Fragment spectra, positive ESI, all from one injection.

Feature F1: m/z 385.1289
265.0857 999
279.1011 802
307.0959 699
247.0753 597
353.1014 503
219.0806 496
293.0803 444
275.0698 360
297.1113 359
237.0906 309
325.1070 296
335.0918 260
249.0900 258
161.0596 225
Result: The ion is C21H21O7+. Retention 4.2 min.

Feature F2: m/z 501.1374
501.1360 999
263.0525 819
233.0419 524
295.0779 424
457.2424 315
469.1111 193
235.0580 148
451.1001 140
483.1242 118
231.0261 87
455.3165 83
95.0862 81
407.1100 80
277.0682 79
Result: C23H26NaO11+; most likely C23H26O11 as [M+Na]+. No structure assigned. Retention 4.2 min.

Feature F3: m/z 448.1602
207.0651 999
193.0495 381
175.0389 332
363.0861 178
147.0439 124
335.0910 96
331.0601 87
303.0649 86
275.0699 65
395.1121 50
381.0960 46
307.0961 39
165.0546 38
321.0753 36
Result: C22H26NO9+; most likely C22H22O9 as [M+NH4]+. No structure assigned. Retention 4.3 min.
Possible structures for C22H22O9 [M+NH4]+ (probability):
  0.21 COc1cc(C=CC(=O)Oc2c(OC)cc(C=CC(=O)O)cc2OC)cc(OC)c1O
  0.79 not listed

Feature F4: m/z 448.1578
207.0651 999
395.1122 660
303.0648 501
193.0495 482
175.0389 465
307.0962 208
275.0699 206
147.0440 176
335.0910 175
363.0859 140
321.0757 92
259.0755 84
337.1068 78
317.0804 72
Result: Reads as metal adduct ion. Retention 4.3 min.

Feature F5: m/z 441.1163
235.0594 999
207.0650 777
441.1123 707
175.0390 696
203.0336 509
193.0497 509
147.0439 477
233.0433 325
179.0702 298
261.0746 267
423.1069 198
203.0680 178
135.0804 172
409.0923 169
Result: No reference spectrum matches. Candidate ion formulas, none certain: C17H22N4O8P+ (score 0.22, explains 100%). Precursor loses H2O to 423.1069, CH4O to 409.0923. Fragments with one fitting formula: 135.0804 C9H11O+. Retention 4.3 min.

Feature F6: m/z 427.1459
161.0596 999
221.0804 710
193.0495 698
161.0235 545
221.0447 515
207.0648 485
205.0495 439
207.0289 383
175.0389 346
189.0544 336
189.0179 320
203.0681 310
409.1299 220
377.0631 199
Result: Likely calcium adduct ion: CaC15H31O11+. Retention 4.3 min.

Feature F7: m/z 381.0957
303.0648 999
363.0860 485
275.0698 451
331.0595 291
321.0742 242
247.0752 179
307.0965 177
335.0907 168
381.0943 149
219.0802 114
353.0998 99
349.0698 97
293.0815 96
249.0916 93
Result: Ion formula probably C21H17O7+. Retention 4.4 min.

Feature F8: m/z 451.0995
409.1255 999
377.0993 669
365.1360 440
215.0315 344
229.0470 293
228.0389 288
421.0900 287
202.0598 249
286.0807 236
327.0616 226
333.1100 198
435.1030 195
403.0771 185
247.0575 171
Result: The ion is C22H20NaO9+. This ion alone may not settle the call. Retention 4.4 min.

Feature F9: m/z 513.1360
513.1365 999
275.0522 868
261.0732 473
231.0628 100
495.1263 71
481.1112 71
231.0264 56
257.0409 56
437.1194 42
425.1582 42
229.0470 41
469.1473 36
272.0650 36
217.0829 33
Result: C24H26NaO11+; most likely C24H26O11 as [M+Na]+. No structure assigned. Retention 4.4 min.

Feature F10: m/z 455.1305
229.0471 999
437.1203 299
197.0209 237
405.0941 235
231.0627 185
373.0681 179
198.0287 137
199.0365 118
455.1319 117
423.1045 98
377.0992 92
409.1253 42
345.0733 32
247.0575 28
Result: Ion formula probably C22H24NaO9+. Retention 4.4 min.

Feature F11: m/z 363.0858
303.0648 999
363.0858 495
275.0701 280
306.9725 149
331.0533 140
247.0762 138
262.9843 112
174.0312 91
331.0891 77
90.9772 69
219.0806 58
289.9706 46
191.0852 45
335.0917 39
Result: Main product ions: 275.0701 C18H11O3+, 247.0762 C17H11O2+, 219.0806 C16H11O+. Ion formula probably C21H15O6+. May be an in-source fragment. Retention 4.4 min.

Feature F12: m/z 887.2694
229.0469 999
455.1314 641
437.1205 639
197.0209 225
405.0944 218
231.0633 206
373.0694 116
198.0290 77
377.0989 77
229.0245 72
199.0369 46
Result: Fragment formulas: 455.1314 C22H24NaO9+, 437.1205 C22H22NaO8+, 229.0469 C11H10NaO4+. Ion formula probably C44H48NaO18+. Retention 4.4 min.

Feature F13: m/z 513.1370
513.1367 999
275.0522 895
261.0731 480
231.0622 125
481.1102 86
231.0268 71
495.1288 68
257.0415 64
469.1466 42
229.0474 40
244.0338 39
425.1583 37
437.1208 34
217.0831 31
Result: C24H26NaO11+; most likely C24H26O11 as [M+Na]+. No structure assigned. Retention 4.4 min.

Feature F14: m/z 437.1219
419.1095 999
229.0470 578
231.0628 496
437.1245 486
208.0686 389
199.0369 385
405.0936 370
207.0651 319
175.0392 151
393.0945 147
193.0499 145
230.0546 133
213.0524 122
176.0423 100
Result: C22H22NaO8+; most likely C22H22O8 as [M+Na]+. No structure assigned. Retention 4.4 min.

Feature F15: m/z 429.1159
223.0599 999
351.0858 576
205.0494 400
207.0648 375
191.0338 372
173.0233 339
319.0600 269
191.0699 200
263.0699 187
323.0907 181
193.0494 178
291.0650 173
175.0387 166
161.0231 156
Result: Reads as metal adduct ion. Retention 4.5 min.

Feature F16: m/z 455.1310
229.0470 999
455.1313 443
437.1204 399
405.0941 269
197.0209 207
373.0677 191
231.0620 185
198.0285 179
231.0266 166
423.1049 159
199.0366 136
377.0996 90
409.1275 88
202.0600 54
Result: Assigned ions: 437.1204 C22H22NaO8+, 423.1049 C21H20NaO8+, 231.0266 C10H8NaO5+, 229.0470 C11H10NaO4+, 199.0366 C10H8NaO3+, 197.0209 C10H6NaO3+. Ion formula probably C22H24NaO9+. Retention 4.5 min.

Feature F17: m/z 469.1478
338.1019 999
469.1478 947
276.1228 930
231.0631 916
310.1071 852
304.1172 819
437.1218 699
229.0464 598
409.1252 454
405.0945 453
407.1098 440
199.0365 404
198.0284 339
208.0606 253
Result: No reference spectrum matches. Formula: undetermined. Precursor loses CH4O to 437.1218. Retention 4.5 min.

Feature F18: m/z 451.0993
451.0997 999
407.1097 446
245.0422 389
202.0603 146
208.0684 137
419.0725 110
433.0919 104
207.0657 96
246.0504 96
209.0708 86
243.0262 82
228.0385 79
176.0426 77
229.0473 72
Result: Ion formula probably C22H20NaO9+. This ion alone may not settle the call. Retention 4.5 min.

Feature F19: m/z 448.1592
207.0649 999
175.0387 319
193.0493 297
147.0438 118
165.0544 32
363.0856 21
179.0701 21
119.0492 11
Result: C22H26NO9+; most likely C22H22O9 as [M+NH4]+. No structure assigned. Retention 4.5 min.
Possible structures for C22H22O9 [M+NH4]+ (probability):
  0.21 COc1cc(C=CC(=O)Oc2c(OC)cc(C=CC(=O)O)cc2OC)cc(OC)c1O
  0.79 not listed

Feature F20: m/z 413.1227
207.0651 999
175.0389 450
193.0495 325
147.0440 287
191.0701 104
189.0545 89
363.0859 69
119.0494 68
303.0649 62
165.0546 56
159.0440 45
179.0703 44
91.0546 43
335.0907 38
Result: Ion formula probably C22H21O8+. Retention 4.5 min.

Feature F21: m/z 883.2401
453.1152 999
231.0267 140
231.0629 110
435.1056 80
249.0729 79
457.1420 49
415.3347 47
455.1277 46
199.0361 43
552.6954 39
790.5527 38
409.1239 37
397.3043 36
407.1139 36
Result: Ion formula probably C44H44NaO18+. Retention 4.5 min.

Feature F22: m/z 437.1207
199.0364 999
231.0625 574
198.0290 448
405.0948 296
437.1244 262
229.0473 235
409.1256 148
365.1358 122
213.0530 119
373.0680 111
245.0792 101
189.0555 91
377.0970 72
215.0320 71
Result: Fragment formulas: 409.1256 C21H22NaO7+, 405.0948 C21H18NaO7+, 365.1358 C20H22NaO5+, 231.0625 C11H12NaO4+, 229.0473 C11H10NaO4+, 199.0364 C10H8NaO3+. C22H22NaO8+; most likely C22H22O8 as [M+Na]+. No structure assigned. Retention 4.6 min.

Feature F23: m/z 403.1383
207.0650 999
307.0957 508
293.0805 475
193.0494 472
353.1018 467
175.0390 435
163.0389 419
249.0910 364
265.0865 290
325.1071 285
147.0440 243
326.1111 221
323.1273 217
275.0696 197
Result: Peaks explained: 353.1018 C20H17O6+, 207.0650 C11H11O4+, 193.0494 C10H9O4+, 175.0390 C10H7O3+. C21H23O8+; most likely C21H22O8 as [M+H]+. No structure assigned. Retention 4.6 min.

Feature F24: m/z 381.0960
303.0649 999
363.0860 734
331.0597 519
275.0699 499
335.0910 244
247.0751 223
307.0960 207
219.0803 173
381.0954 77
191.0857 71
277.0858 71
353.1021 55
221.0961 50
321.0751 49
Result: Main product ions: 353.1021 C20H17O6+, 277.0858 C18H13O3+, 247.0751 C17H11O2+, 221.0961 C16H13O+, 219.0803 C16H11O+, 191.0857 C15H11+. Ion formula probably C21H17O7+. Retention 4.6 min.

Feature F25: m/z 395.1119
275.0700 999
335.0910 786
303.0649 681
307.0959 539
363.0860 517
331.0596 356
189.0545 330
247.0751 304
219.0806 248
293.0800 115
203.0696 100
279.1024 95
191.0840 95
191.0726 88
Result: The ion is C22H19O7+. Retention 4.6 min.

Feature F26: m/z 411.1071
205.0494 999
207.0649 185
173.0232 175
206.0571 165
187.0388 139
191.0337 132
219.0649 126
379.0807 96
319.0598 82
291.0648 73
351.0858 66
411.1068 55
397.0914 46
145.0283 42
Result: Ion formula probably C22H19O8+. Retention 4.6 min.

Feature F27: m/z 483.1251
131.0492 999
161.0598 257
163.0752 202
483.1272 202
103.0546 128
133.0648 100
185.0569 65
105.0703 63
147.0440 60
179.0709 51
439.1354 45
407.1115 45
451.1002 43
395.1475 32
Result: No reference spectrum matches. Formula: undetermined. Fragments with one fitting formula: 133.0648 C9H9O+, 131.0492 C9H7O+, 103.0546 C8H7+. Retention 4.6 min.

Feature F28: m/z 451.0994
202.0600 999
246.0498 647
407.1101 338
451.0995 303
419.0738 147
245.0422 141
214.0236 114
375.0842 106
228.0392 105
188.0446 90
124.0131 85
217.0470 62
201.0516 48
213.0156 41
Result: Peaks explained: 419.0738 C21H16NaO8+, 407.1101 C21H20NaO7+, 375.0842 C20H16NaO6+, 245.0422 C11H10NaO5+. C22H20NaO9+; most likely C22H20O9 as [M+Na]+. No structure assigned. Retention 4.6 min.

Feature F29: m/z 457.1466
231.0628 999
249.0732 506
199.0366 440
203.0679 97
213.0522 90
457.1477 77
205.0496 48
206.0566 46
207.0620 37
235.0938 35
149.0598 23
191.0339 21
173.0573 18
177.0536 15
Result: Assigned ions: 249.0732 C11H14NaO5+, 231.0628 C11H12NaO4+, 199.0366 C10H8NaO3+. C22H26NaO9+; most likely C22H26O9 as [M+Na]+. No structure assigned. Retention 4.6 min.

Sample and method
Organism: Stachytarpheta cayennensis
MS platform: Q Exactive
This injection: extract: methanol-water (4:1); latitude and longitude as deposited: 21.62 N, 158.02 W; method: C18 reverse phase, positive mode, Q Exactive; material: plant
Title: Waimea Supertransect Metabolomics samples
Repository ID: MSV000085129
